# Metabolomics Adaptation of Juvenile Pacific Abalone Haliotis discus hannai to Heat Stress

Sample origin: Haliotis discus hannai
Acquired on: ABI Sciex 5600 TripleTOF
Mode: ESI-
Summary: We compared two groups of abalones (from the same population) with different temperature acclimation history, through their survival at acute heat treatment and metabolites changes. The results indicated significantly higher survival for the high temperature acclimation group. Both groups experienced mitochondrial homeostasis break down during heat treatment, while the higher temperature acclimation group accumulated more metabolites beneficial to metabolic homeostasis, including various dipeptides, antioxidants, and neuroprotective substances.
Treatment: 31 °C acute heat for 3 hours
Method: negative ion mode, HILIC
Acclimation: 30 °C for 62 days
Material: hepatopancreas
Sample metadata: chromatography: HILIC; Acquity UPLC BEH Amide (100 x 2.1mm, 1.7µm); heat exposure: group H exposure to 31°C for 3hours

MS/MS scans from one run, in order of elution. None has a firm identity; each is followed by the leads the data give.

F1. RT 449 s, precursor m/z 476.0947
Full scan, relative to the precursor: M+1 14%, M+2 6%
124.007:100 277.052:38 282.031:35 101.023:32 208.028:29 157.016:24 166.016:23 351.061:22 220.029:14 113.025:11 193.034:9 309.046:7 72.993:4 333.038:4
No confident formula. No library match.

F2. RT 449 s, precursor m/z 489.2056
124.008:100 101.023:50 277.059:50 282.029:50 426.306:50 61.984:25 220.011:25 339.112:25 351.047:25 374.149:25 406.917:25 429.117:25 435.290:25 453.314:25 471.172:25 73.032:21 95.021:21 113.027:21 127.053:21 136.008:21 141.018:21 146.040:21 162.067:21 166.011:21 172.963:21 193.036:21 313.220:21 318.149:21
Small ions: 113.027 C5H5O3-. Often a marker: 113.027 (hexuronic acid or hexose fragment); isomers are possible. No confident formula. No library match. The spectrum may be mixed.

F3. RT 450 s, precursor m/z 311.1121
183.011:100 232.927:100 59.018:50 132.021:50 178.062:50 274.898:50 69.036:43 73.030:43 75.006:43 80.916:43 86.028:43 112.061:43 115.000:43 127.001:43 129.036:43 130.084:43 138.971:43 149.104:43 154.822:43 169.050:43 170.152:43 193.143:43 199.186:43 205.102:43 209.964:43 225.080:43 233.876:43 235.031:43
Tentative composition C15H19O7-.

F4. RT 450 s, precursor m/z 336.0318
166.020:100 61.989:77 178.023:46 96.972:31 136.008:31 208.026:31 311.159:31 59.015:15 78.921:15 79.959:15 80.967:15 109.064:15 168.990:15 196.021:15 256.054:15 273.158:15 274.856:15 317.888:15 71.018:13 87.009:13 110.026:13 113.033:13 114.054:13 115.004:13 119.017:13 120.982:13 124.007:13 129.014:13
Small ions: 115.004 C4H3O4-, 110.026 C5H4NO2-, 87.009 C3H3O3-, 59.015 C2H3O2-. Formula candidates: C10H14N3O6S2- (score 0.29, explains 73%). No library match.

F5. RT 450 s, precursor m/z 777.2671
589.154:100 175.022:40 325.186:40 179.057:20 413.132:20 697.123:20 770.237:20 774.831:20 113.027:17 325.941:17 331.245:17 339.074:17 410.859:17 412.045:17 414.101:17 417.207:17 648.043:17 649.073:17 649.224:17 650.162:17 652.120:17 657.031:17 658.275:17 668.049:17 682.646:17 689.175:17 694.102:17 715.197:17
Small ions: 113.027 C5H5O3-. Often a marker: 113.027 (hexuronic acid or hexose fragment); isomers are possible. No confident formula. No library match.

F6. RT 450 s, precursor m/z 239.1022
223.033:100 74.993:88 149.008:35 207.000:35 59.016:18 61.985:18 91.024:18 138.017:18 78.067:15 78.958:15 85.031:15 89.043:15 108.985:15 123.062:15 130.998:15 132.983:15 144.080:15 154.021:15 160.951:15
Small ions: 85.031 C4H5O2-, 59.016 C2H3O2-. No confident formula. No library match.

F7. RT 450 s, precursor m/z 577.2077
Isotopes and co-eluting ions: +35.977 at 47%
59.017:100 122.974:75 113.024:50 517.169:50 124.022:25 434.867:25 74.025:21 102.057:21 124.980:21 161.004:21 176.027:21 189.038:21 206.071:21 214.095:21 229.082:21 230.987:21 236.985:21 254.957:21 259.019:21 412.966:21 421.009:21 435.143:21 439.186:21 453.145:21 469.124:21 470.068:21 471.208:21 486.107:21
Small ions: 102.057 C4H8NO2-, 74.025 C2H4NO2-. Often a marker: 74.025 (glycinate); isomers are possible. No confident formula. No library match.

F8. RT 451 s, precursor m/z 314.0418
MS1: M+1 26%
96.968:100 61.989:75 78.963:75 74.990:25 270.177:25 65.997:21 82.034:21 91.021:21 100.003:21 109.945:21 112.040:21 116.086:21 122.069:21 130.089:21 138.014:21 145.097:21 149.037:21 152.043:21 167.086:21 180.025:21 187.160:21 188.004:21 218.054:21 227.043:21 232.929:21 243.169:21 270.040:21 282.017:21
Neutral losses: CH4O to 282.017, C6H8O6 to 138.014. No confident formula. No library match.

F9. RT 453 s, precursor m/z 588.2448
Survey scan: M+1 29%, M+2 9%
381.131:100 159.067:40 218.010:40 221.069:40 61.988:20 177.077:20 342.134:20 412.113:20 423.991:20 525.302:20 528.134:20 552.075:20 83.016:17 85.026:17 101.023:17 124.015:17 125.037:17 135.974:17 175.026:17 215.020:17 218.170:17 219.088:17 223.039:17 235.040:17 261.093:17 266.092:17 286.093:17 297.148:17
Small ions: 83.016 C4H3O2-. No confident formula. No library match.

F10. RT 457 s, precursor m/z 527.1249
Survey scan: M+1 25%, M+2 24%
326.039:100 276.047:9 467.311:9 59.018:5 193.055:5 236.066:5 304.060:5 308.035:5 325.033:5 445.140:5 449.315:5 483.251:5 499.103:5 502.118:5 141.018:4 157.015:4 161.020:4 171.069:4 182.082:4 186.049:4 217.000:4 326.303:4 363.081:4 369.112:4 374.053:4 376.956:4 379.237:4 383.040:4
Formula candidates: C29H21ClFN4O3- (score 0.18, explains 70%). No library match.

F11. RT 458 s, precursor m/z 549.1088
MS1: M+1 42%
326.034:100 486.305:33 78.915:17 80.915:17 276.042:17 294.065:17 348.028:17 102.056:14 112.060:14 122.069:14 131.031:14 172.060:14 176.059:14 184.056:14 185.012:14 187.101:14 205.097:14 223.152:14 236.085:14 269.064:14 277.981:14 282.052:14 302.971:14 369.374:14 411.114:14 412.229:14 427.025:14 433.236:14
Small ions: 102.056 C4H8NO2-. No confident formula. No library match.

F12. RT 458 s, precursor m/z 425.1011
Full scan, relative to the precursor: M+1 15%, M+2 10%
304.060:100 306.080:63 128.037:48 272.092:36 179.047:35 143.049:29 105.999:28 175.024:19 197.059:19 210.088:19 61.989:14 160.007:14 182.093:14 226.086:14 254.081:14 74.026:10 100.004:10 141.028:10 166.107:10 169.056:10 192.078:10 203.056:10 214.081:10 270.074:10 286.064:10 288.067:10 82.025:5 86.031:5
Small ions: 100.004 C3H2NO3-, 74.026 C2H4NO2-. No confident formula. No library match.

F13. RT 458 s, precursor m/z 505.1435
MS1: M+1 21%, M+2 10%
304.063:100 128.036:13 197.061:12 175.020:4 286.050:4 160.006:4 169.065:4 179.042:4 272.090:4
No confident formula. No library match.

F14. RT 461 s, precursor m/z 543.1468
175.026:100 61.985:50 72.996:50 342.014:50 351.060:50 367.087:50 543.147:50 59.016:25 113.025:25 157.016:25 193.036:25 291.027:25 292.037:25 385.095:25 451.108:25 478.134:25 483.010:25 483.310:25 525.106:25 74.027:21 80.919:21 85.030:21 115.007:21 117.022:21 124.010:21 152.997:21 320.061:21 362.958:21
Small ions: 59.016 C2H3O2-. No confident formula. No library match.

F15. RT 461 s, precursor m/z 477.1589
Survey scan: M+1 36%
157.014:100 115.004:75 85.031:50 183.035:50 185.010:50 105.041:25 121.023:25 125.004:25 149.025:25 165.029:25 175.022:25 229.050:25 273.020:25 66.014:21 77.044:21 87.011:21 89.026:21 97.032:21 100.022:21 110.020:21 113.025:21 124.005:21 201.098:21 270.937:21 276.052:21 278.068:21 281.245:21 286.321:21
Small ions: 115.004 C4H3O4-, 97.032 C5H5O2-, 85.031 C4H5O2-. No confident formula. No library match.

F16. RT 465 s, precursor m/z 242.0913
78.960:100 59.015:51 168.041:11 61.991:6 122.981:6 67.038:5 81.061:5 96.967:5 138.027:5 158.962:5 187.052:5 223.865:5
Small ions: 168.041 C6H6N3O3-, 59.015 C2H3O2-. No confident formula. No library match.

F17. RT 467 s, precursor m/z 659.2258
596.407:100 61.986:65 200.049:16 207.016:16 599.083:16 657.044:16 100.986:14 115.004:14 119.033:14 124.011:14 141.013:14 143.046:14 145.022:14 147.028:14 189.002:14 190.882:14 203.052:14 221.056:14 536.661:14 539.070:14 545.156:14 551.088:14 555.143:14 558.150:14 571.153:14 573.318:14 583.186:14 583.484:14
Small ions: 143.046 C5H7N2O3-, 115.004 C4H3O4-. No confident formula. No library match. The spectrum may be mixed.

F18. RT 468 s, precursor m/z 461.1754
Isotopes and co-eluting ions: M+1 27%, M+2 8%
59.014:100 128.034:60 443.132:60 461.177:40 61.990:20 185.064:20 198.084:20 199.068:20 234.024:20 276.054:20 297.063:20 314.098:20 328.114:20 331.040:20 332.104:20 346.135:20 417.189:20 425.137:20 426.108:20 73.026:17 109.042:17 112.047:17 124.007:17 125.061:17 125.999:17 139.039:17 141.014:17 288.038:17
Neutral losses: CO2 to 417.189. Small ions: 59.014 C2H3O2-. No confident formula. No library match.

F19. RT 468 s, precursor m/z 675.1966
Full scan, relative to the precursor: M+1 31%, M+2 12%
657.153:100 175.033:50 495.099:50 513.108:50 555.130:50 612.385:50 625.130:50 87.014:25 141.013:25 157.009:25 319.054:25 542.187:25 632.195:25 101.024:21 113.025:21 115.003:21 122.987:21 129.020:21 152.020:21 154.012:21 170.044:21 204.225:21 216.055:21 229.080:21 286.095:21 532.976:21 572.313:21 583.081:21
Neutral losses: HNCO to 632.195. No confident formula. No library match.
